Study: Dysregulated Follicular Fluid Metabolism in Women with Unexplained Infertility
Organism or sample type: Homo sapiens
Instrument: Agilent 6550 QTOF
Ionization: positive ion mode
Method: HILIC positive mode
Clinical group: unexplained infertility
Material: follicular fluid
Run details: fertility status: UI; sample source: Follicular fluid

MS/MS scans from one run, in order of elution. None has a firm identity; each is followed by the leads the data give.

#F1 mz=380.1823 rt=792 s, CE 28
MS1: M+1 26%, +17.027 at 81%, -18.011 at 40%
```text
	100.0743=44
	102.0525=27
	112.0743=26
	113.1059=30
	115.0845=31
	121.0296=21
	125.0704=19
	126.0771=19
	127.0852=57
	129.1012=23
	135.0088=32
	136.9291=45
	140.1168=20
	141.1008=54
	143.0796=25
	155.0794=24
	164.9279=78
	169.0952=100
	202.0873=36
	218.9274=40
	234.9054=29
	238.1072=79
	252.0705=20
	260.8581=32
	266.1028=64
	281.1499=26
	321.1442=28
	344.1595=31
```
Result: Mass differences fit 2 H2O to 344.1595. By mass alone: 143.0796 C6H11N2O2+, 140.1168 C7H14N3+, 125.0704 C6H9N2O+, 113.1059 C6H13N2+. No formula scored well. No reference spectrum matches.

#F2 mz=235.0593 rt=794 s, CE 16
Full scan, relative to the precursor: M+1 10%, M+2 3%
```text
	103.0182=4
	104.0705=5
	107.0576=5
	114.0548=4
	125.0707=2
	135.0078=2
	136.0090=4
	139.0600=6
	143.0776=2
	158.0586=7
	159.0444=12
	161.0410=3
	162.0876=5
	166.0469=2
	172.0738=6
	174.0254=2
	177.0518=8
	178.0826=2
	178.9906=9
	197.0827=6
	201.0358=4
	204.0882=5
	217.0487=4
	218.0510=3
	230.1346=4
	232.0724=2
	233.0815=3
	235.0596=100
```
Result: Mass differences fit H2O to 217.0487, C5H8O4 to 103.0182. By mass alone: 125.0707 C6H9N2O+, 114.0548 C5H8NO2+, 104.0705 C4H10NO2+. No formula scored well. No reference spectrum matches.

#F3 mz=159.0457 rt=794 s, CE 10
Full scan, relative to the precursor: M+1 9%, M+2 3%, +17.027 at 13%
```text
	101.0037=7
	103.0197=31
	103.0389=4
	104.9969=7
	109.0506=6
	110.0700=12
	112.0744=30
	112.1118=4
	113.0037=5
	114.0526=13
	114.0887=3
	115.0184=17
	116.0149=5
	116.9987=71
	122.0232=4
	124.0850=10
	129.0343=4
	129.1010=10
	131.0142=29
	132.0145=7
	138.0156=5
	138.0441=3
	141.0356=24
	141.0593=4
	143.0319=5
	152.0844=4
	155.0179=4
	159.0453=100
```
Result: Mass differences fit H2O to 141.0356, C2H4 to 131.0142, C3H6 to 116.9987. By mass alone: 110.0700 C5H8N3+. Commonly read as 110.0700 (histidine immonium), though other structures fit. No formula scored well. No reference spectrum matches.

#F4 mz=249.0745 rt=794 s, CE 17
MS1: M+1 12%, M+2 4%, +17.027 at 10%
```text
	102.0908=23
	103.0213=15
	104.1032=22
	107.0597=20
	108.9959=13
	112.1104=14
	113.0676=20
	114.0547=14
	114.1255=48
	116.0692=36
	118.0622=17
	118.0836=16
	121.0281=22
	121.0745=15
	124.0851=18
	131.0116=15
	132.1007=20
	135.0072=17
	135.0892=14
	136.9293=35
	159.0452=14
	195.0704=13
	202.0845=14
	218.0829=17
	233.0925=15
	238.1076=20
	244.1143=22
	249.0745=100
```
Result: By mass alone: 124.0851 C6H10N3+, 116.0692 C5H10NO2+, 114.0547 C5H8NO2+, 107.0597 C6H7N2+, 102.0908 C5H12NO+. No formula scored well. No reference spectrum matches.

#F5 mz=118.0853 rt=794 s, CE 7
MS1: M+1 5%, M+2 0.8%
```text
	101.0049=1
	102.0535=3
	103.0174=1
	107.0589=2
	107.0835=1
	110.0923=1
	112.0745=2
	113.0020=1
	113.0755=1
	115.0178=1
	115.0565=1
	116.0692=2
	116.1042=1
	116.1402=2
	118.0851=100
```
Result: Composition C5H12NO2+; not identified further.

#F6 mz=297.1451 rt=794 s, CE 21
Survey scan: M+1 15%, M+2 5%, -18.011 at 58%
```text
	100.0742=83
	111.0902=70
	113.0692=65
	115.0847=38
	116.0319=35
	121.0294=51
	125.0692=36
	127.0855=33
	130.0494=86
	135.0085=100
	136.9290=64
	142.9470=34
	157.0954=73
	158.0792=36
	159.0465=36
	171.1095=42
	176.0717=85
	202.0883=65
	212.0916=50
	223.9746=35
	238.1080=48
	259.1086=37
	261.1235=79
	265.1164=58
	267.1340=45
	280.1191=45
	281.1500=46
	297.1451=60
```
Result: Mass differences fit NH3 to 280.1191, CH2O to 267.1340, 2 H2O to 261.1235. By mass alone: 130.0494 C5H8NO3+, 113.0692 C5H9N2O+, 111.0902 C6H11N2+. No formula scored well. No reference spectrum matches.

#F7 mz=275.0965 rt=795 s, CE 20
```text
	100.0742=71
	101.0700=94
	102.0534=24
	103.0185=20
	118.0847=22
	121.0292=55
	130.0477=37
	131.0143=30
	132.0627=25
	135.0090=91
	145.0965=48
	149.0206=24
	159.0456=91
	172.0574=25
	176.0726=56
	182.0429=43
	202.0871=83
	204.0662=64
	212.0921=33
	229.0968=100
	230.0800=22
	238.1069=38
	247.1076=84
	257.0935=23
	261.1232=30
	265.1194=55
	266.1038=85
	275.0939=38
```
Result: By mass alone: 118.0847 C5H12NO2+, 102.0534 C4H8NO2+, 101.0700 C4H9N2O+. No formula scored well. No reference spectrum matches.

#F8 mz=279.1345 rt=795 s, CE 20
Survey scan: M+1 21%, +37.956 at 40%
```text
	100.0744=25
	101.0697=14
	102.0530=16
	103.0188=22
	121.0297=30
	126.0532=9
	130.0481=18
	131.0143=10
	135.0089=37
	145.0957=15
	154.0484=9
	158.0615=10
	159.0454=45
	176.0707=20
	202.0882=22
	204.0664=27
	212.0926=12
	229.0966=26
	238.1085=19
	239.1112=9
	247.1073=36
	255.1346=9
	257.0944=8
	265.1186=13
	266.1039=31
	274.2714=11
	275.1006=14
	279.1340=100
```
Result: Mass differences fit CH4O to 247.1073. By mass alone: 145.0957 C6H13N2O2+, 130.0481 C5H8NO3+, 101.0697 C4H9N2O+. No formula scored well. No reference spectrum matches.

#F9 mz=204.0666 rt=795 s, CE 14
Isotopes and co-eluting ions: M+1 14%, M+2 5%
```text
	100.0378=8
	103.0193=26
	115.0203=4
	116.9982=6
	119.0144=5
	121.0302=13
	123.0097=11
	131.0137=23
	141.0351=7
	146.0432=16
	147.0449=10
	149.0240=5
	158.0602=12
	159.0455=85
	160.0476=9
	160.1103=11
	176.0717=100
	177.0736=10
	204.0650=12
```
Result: Mass differences fit CO to 176.0717, CH3NO to 159.0455, CH2O2 to 158.0602. Candidate ion formulas, none certain: C8H14NO3S+ (score 0.59, explains 53%). Under C8H14NO3S+: assigned ions: 176.0717 C7H14NO2S+, 159.0455 C7H11O2S+, 141.0351 C7H9OS+, 123.0097 C3H7O3S+, 121.0302 C4H9O2S+, 119.0144 C4H7O2S+, 100.0378 C4H6NO2+. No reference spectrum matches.

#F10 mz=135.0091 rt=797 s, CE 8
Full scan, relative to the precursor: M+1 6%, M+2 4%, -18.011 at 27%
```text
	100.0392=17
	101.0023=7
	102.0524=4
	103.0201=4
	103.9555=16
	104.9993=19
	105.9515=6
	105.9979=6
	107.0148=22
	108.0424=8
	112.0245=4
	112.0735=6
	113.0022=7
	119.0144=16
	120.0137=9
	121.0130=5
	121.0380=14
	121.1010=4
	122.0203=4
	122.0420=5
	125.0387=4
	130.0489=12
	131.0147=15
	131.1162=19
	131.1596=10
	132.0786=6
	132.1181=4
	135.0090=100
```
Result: Mass differences fit CO to 107.0148, CH2O to 104.9993. By mass alone: 100.0392 C4H6NO2+. No formula scored well. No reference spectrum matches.

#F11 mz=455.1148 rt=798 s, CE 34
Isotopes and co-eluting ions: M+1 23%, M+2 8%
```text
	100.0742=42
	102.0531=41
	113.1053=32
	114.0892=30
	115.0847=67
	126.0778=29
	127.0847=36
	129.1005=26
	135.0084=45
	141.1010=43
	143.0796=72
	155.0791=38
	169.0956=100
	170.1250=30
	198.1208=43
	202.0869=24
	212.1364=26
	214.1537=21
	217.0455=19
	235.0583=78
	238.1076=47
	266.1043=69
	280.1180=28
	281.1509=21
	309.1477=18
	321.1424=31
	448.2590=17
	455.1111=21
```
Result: By mass alone: 143.0796 C6H11N2O2+, 115.0847 C5H11N2O+. No formula scored well. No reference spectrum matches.

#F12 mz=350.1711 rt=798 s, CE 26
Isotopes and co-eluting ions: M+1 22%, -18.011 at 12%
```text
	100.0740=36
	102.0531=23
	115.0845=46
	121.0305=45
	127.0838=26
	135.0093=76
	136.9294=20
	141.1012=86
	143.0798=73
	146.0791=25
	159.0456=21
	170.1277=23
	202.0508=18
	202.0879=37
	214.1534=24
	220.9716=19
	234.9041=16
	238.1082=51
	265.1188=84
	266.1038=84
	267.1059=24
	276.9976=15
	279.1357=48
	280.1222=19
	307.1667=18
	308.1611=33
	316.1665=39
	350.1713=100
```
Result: Mass differences fit C2H2O to 308.1611, HNCO to 307.1667. By mass alone: 146.0791 C6H12NO3+, 143.0798 C6H11N2O2+. No formula scored well. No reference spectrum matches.

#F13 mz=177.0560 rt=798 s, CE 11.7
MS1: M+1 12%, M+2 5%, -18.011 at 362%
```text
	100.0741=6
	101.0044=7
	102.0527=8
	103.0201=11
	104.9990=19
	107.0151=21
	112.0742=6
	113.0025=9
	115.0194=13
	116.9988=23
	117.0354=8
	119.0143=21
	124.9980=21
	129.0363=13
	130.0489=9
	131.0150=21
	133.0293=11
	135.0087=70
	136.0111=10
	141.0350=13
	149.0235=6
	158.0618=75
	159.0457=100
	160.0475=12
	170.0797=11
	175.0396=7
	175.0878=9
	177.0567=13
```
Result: Reads as iron adduct ion (FeC6H17O2+). Confidence 0.85.

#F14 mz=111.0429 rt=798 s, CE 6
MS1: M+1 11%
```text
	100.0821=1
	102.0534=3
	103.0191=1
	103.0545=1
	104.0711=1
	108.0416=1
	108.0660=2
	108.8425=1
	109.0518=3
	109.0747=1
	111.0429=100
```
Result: Best ion formula, uncertain: C6H7O2+. Possibly formed in the source.

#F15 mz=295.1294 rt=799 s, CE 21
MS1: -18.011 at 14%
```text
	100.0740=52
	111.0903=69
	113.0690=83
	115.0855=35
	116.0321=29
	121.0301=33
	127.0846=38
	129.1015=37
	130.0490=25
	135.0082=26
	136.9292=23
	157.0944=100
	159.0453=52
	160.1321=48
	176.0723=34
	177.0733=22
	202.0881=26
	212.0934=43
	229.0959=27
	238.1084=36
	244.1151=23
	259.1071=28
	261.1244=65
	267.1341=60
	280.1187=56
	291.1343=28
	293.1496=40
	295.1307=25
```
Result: Mass differences fit CO to 267.1341, 2 H2O to 259.1071. By mass alone: 160.1321 C8H18NO2+, 130.0490 C5H8NO3+, 129.1015 C6H13N2O+, 115.0855 C5H11N2O+, 111.0903 C6H11N2+. No formula scored well. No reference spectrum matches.

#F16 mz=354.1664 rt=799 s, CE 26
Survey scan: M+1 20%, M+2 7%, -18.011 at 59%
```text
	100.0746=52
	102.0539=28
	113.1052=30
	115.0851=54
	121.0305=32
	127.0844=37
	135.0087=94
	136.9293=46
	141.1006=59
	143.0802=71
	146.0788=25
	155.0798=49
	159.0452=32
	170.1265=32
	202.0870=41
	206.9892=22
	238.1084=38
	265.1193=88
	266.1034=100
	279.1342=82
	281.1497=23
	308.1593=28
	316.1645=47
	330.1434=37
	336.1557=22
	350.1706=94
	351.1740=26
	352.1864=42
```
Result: Mass differences fit H2O to 336.1557, C2H5NO2 to 279.1342. By mass alone: 143.0802 C6H11N2O2+, 115.0851 C5H11N2O+, 102.0539 C4H8NO2+. No formula scored well. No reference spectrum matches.

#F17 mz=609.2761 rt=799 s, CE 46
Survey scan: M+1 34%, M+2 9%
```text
	100.0741=5 <C5H10NO+>
	114.0892=6
	115.0843=6
	121.0294=5
	126.0772=7
	127.0859=8 <C6H11N2O+>
	129.1009=6 <C6H13N2O+>
	131.0725=5
	141.1013=5 <C7H13N2O+>
	142.9466=14
	143.0807=14 <C6H11N2O2+>
	146.0795=7 <C6H12NO3+>
	155.0790=13
	157.0941=9
	164.9284=58
	169.0954=9 <C8H13N2O2+>
	174.0892=59 <C11H12NO+>
	175.0927=10
	195.0625=100 <C10H11O4+>
	196.0646=8
	199.0961=6
	212.1369=6
	231.0398=5
	236.1277=5
	238.1102=9
	266.1043=12 <C16H14N2O2+•>
	384.7869=7
	397.2073=11 <C23H29N2O4+>
```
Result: [M+H]+ of C33H40N2O9; best candidate, uncertain: Reserpine, COC(=O)C1C2CC3c4[nH]c5cc(OC)ccc5c4CCN3CC2CC(OC(=O)c2cc(OC)c(OC)c(OC)c2)C1OC. Confidence 0.62.
Ranked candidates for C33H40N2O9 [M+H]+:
Reserpine, COC(=O)C1C2CC3c4[nH]c5cc(OC)ccc5c4CCN3CC2CC(OC(=O)c2cc(OC)c(OC)c(OC)c2)C1OC (62%)
Methoserpidine, COC(=O)C1C2CC3c4[nH]c5ccc(OC)cc5c4CCN3CC2CC(OC(=O)c2cc(OC)c(OC)c(OC)c2)C1OC (12%)
something else (26%)

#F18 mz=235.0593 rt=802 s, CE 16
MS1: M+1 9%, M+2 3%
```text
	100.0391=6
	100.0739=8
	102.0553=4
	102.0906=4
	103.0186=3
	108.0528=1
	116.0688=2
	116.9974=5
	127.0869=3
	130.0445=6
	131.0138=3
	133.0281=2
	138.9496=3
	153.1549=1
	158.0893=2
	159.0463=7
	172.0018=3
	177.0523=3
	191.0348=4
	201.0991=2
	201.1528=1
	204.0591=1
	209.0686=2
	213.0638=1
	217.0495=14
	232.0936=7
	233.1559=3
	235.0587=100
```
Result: Mass differences fit H2O to 217.0495, C5H8O4 to 103.0186. By mass alone: 116.0688 C5H10NO2+, 100.0391 C4H6NO2+. No formula scored well. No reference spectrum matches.

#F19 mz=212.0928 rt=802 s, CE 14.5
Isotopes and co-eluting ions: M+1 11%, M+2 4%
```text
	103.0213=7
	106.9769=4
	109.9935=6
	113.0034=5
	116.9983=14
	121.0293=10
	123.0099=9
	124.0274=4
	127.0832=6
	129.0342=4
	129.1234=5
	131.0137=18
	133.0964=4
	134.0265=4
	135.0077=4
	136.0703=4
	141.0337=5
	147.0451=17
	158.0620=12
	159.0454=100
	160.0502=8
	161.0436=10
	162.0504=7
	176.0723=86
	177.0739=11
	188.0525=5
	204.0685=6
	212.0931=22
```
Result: Mass differences fit 2 H2O to 176.0723, 3 H2O to 158.0620. Candidate ion formulas, none certain: C7H18NO4S+ (score 0.47, explains 40%). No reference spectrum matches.
